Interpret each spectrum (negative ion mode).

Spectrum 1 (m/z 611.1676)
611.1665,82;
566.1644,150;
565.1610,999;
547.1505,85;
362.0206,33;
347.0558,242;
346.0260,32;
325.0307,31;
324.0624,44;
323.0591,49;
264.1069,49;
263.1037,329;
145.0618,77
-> Losses from the precursor: CH2O2 to 565.1610. Fragments with one fitting formula: 145.0618 C5H9N2O3-. CE 20.

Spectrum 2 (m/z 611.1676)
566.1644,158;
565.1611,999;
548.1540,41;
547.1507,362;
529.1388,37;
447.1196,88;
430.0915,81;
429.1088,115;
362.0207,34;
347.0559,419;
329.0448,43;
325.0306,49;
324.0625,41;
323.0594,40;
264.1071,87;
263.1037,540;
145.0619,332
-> Losses from the precursor: CH2O2 to 565.1611, CH2O2 + H2O to 547.1507. Fragments with one fitting formula: 145.0619 C5H9N2O3-. CE 25.

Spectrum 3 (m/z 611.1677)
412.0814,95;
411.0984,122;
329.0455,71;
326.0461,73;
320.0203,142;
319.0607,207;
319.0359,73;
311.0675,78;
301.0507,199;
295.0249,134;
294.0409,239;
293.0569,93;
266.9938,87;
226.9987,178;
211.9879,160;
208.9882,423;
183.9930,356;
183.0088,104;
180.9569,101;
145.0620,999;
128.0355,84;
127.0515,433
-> Fragments with one fitting formula: 145.0620 C5H9N2O3-, 128.0355 C5H6NO3-, 127.0515 C5H7N2O2-. CE 50.

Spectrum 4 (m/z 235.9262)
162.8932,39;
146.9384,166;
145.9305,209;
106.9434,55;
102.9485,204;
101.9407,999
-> Reads as inorganic or metal-containing ion. CE 30.

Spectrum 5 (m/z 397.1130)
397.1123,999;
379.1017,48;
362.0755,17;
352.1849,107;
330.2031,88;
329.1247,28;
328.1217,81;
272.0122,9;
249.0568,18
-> The ion is C17H18N4NaO6-. This ion alone may not settle the call. CE 10.

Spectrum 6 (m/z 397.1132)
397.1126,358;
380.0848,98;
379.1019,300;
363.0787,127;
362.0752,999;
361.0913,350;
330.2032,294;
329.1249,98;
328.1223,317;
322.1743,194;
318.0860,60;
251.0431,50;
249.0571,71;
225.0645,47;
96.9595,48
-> Ion C17H18N4NaO6-, likely [M+Na-2H]- of C17H20N4O6; structure open. This ion alone may not settle the call. CE 25.
Peaks: 397.1126 precursor; 380.0848 C17H15N3NaO6- (loss of NH3); 379.1019 C17H16N4NaO5- (loss of H2O); 318.0860 C16H13N3NaO3- (loss of CH5NO3); 251.0431 C12H8N2NaO3-; 225.0645 C11H10N2NaO2-

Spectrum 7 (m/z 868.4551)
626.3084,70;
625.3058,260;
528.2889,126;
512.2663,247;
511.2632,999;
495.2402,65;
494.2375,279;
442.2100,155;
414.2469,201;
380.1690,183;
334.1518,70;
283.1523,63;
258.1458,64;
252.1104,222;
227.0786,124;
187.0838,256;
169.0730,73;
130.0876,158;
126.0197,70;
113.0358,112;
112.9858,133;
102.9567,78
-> Fragments with one fitting formula: 169.0730 C6H9N4O2-, 130.0876 C6H12NO2-, 126.0197 C5H4NO3-, 113.0358 C4H5N2O2-. CE 30.

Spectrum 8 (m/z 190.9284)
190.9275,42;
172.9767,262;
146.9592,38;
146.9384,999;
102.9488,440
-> Reads as inorganic or metal-containing ion. CE 10.

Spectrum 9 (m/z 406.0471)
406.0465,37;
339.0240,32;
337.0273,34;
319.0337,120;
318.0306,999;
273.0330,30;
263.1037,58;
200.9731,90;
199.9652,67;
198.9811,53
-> Candidate ion formulas, none certain: C14H17ClN3O7S- (score 0.08, explains 83%). CE 20.

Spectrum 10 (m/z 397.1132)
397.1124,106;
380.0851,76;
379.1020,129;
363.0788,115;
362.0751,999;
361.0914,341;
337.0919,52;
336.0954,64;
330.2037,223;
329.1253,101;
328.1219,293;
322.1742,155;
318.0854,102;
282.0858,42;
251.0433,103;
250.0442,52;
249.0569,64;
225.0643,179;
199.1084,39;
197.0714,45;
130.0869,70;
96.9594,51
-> Ion C17H18N4NaO6-, likely [M+Na-2H]- of C17H20N4O6; structure open. This ion alone may not settle the call. CE 30.
Peaks: 397.1124 precursor; 380.0851 C17H15N3NaO6- (loss of NH3); 379.1020 C17H16N4NaO5- (loss of H2O); 337.0919 C15H14N4NaO4- (loss of C2H4O2); 336.0954 C16H15N3NaO4- (loss of CH3NO2); 318.0854 C16H13N3NaO3- (loss of CH5NO3); 282.0858 C13H13N3NaO3-; 251.0433 C12H8N2NaO3-; 250.0442 C8H9N3NaO5-; 225.0643 C11H10N2NaO2-; 197.0714 C12H9N2O-; 130.0869 C6H12NO2-

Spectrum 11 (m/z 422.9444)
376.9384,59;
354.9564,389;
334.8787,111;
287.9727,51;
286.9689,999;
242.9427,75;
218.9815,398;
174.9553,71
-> Reads as inorganic or metal-containing ion. CE 10.

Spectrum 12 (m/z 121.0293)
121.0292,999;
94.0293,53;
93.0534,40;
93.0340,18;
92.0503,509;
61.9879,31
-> The ion is C7H5O2-. CE 30.

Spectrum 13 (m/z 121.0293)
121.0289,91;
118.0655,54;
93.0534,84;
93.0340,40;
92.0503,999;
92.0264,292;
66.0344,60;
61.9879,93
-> The ion is C7H5O2-. Some main peaks are unassigned, so the spectrum may be mixed. CE 50.

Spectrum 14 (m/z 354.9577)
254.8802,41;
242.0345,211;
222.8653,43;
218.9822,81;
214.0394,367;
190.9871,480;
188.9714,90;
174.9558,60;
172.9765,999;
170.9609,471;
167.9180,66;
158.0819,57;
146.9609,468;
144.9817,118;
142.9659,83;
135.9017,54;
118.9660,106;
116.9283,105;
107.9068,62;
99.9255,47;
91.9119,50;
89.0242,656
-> Reads as inorganic or metal-containing ion. CE 50.

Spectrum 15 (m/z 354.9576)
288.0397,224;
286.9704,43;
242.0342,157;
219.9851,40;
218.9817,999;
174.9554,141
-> Reads as inorganic or metal-containing ion. CE 20.

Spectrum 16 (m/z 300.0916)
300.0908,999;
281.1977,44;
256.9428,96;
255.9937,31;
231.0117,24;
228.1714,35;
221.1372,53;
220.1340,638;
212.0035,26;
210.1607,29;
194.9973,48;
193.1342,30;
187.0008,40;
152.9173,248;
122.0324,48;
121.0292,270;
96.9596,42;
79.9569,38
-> Ion C13H18NO5S-, likely [M-H]- of C13H19NO5S; structure open. CE 30.
Peaks: 300.0908 precursor; 220.1340 C13H18NO2- (loss of SO3); 121.0292 C7H5O2-; 96.9596 HO4S-

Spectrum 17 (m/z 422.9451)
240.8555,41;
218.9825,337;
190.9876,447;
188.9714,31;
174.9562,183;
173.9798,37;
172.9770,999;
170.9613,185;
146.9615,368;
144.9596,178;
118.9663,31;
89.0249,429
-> Reads as inorganic or metal-containing ion. CE 50.

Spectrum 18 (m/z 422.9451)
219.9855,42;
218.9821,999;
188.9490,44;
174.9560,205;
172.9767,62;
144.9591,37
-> Reads as inorganic or metal-containing ion. CE 30.

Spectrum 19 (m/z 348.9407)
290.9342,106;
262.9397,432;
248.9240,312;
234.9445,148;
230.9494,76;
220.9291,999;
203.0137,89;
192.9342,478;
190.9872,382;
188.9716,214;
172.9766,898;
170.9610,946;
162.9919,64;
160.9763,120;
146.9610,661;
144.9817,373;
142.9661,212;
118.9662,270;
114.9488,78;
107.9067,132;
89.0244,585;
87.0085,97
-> Reads as inorganic or metal-containing ion. CE 50.

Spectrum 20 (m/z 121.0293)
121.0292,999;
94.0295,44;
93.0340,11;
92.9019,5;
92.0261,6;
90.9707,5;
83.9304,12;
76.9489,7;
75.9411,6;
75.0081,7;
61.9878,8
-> The ion is C7H5O2-. CE 20.

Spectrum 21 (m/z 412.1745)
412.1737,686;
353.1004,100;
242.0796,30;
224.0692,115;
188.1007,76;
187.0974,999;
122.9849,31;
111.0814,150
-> Losses from the precursor: C3H9N to 353.1004. Fragments with one fitting formula: 111.0814 C7H11O-. CE 20.

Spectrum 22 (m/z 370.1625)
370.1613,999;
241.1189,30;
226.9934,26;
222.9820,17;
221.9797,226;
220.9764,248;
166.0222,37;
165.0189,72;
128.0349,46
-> Losses from the precursor: C5H7NO3 to 241.1189. Fragments with one fitting formula: 128.0349 C5H6NO3-. CE 10.

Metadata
Source given for the study: Homo sapiens
Dataset: Recurrent unidentified spectra of human plasma (consensus spectra)
